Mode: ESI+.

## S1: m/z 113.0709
54.034:128[C3H4N+] 69.045:142[C3H5N2+] 70.065:114[C4H8N+] 71.061:113[C3H7N2+] 72.081:91 83.061:999[C4H7N2+] 86.071:53 89.002:49 95.060:68[C5H7N2+] 96.081:84 113.071:427[precursor]
Call: Likely formula C5H8N2O ([M+H]+, ion C5H9N2O+). Estimated probability 0.77. Eluted at 409 s.

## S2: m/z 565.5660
59.050:200[C3H7O+] 117.091:72[C6H13O2+] 281.295:296[C18H37N2+] 282.279:999[C18H36NO+] 283.281:64 299.305:191[C18H39N2O+] 309.326:321[C20H41N2+] 310.310:887[C20H40NO+] 311.313:76 327.337:231[C20H43N2O+] 565.568:107[precursor]
Call: [M+H]+ of C36H72N2O2; probably N-[2-(hexadecanoylamino)ethyl]octadecanamide, CCCCCCCCCCCCCCCCCC(=O)NCCNC(=O)CCCCCCCCCCCCCCC or a near isomer. Likely class: Fatty Acyls. Estimated probability 0.73. Eluted at 411 s.
Candidates for C36H72N2O2 [M+H]+, with the chance of each: N-[2-(hexadecanoylamino)ethyl]octadecanamide, CCCCCCCCCCCCCCCCCC(=O)NCCNC(=O)CCCCCCCCCCCCCCC, p=0.73; other, p=0.27

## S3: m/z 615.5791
57.034:6[C3H5O+] 59.050:34[C3H7O+] 87.044:145[C4H7O2+] 88.047:19 107.967:7 226.953:7 615.580:999[precursor]
Call: [M+Na]+ of C38H76N2O2; a weak lead is CCCCCCCCCCCCCCCCCC(=O)NCCNC(=O)CCCCCCCCCCCCCCCCC or something close to it. Another ion of the same compound would help confirm this. Estimated probability 0.53. Eluted at 412 s.

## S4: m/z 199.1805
74.097:952[C4H12N+] 83.086:74[C6H11+] 90.977:999 100.076:307[C5H10NO+] 136.073:85 159.067:85 199.180:278[precursor]
Call: Likely formula C11H22N2O ([M+H]+, ion C11H23N2O+). Likely class: Organic carbonic acids and derivatives. Estimated probability 0.73. Eluted at 413 s.
Candidates for C11H22N2O [M+H]+, with the chance of each: 3-cyclohexyl-1,1-diethylurea, CCN(CC)C(=O)NC1CCCCC1, p=0.37; other, p=0.63

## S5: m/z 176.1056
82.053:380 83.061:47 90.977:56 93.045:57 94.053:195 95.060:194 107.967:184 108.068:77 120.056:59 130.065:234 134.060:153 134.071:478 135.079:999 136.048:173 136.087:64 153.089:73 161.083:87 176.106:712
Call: Small ions: 130.065 C9H8N+. Often a marker: 130.065 (indole methylene); isomers are possible. Eluted at 414 s.

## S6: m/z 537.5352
281.295:293[C18H37N2+] 282.279:999[C18H36NO+] 283.282:55 299.305:228[C18H39N2O+] 537.535:58[precursor]
Call: [M+H]+ of C34H68N2O2; a weak lead is N-[2-(hexadecanoylamino)ethyl]hexadecanamide, CCCCCCCCCCCCCCCC(=O)NCCNC(=O)CCCCCCCCCCCCCCC or something close to it. Likely class: Fatty Acyls. Estimated probability 0.68. Eluted at 416 s.
Candidates for C34H68N2O2 [M+H]+, with the chance of each: N-[2-(hexadecanoylamino)ethyl]hexadecanamide, CCCCCCCCCCCCCCCC(=O)NCCNC(=O)CCCCCCCCCCCCCCC, p=0.68; other, p=0.32

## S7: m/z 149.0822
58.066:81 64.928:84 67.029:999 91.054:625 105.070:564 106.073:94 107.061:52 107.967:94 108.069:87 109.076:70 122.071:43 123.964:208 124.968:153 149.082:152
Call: Likely formula C7H8N4 ([M+H]+, ion C7H9N4+). Eluted at 417 s.

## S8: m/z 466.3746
57.070:442[C4H9+] 64.978:55 71.086:375[C5H11+] 73.029:539[C3H5O2+] 85.101:274[C6H13+] 87.044:75[C4H7O2+] 89.060:999 90.977:50 133.086:767 162.998:49 177.112:53 210.025:49 224.028:47 232.290:47 239.149:645[C10H23O6+] 394.422:52 395.757:46 421.355:248[C23H49O6+]
Call: Likely formula C24H48O7 ([M+NH4]+, ion C24H52NO7+). Likely class: Carboxylic acids and derivatives. Estimated probability 0.90. Eluted at 418 s.
Candidates for C24H48O7 [M+NH4]+, with the chance of each: CCCCCCCCCCCCCC(=O)OCCOCCOCCOCCOCCO, p=0.07; CCCCCCCCCCCCCOCCOCCOCCOCCOCCOC=O (in silico), p=0.07; CCCCCCCCCCCCOCCOCCOCCOCCOCCOC(C)=O, p=0.04; other, p=0.82

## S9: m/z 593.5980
309.326:306[C20H41N2+] 310.310:999[C20H40NO+] 311.313:73 327.337:213[C20H43N2O+] 593.597:64[precursor]
Call: [M+H]+ of C38H76N2O2; probably CCCCCCCCCCCCCCCCCC(=O)NCCNC(=O)CCCCCCCCCCCCCCCCC or a near isomer. Likely class: Fatty Acyls. Estimated probability 0.75. Eluted at 419 s.
Candidates for C38H76N2O2 [M+H]+, with the chance of each: CCCCCCCCCCCCCCCCCC(=O)NCCNC(=O)CCCCCCCCCCCCCCCCC, p=0.75; other, p=0.25

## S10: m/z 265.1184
83.060:43[C4H7N2+] 84.045:166[C4H6NO+] 91.054:135[C7H7+ benzyl/tropylium] 129.066:116[C5H9N2O2+] 130.050:945[C5H8NO3+ from *C(CCC(N)=O)C(=O)O] 136.076:146[C8H10NO+ from *NC(=O)Cc1ccccc1] 147.076:119[C5H11N2O3+ from *NC(CCC(N)=O)C(=O)O] 224.030:999 225.033:73
Call: Phenylacetylglutamine, NC(=O)CCC(NC(=O)Cc1ccccc1)C(=O)O; C13H16N2O4, [M+H]+. No standard was run. Likely class: Carboxylic acids and derivatives. Estimated probability 1.00. Eluted at 419 s.
Candidates for C13H16N2O4 [M+H]+, with the chance of each: Phenylacetylglutamine, NC(=O)CCC(NC(=O)Cc1ccccc1)C(=O)O, p=1.00; other, p=0.00

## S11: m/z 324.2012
59.050:111[C3H7O+] 60.045:44 69.070:60[C5H9+] 83.086:58[C6H11+] 87.044:999[C4H7O2+] 90.977:87 282.315:65
Call: Likely formula C14H26O7 ([M+NH4]+, ion C14H30NO7+). Estimated probability 0.74. Eluted at 420 s.

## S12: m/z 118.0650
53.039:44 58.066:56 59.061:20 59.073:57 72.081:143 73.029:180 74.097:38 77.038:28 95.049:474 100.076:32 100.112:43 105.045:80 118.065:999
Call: The ion is C8H8N+. Eluted at 427 s.

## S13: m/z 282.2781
55.055:79[C4H7+] 57.070:309[C4H9+] 60.045:184[C2H6NO+] 69.070:220[C5H9+] 71.086:275[C5H11+] 83.086:263[C6H11+] 85.101:150[C6H13+] 89.060:102 97.101:189[C7H13+] 111.117:125[C8H15+] 224.029:60 240.269:465[C16H34N+] 242.284:999 282.279:909[precursor]
Call: Best ion formula, uncertain: C18H36NO+. Estimated probability 0.61. Eluted at 428 s.
Candidates for C18H37NO2 [M+H-H2O]+, with the chance of each: N-[(2S,3R)-3-hydroxyhexadecan-2-yl]acetamide, CCCCCCCCCCCCCC(O)C(C)NC(C)=O, p=0.13; N-(16-hydroxyhexadecyl)acetamide, CC(=O)NCCCCCCCCCCCCCCCCO, p=0.05; N-(1-hydroxyhexadecan-2-yl)acetamide, CCCCCCCCCCCCCCC(CO)NC(C)=O, p=0.03; other, p=0.79

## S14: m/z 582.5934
59.050:41[C3H7O+] 281.295:349[C18H37N2+] 282.279:999[C18H36NO+] 283.281:63 299.305:268[C18H39N2O+] 537.535:194[C34H69N2O2+]
Call: [M+NH4]+ of C36H72N2O2; probably N-[2-(hexadecanoylamino)ethyl]octadecanamide, CCCCCCCCCCCCCCCCCC(=O)NCCNC(=O)CCCCCCCCCCCCCCC or a near isomer. Estimated probability 0.71. Eluted at 428 s.
Candidates for C36H72N2O2 [M+NH4]+, with the chance of each: N-[2-(hexadecanoylamino)ethyl]octadecanamide, CCCCCCCCCCCCCCCCCC(=O)NCCNC(=O)CCCCCCCCCCCCCCC, p=0.71; other, p=0.29

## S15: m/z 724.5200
57.034:152[C3H5O+] 59.050:999[C3H7O+] 67.055:107[C5H7+] 69.070:46[C5H9+] 79.054:48[C6H7+] 81.070:111[C6H9+] 87.044:951[C4H7O2+] 91.054:110[C7H7+] 93.070:103[C7H9+] 95.086:100[C7H11+] 97.065:48[C6H9O+] 105.070:44[C8H9+] 107.086:46[C8H11+] 117.091:140[C6H13O2+] 119.086:107[C9H11+] 266.283:44 361.274:259[C23H37O3+] 364.262:108
Call: Best ion formula, uncertain: C39H76NNaO7P+. This scan alone may not settle the call. Estimated probability 0.57. Eluted at 428 s.

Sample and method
Sample origin: Homo sapiens
Instrument: Q Exactive
Method: C18 positive ESI, Q Exactive
Clinical group: healthy
Material: urine
Extract: methanol
Study: Amerindians UrbanizationGradient
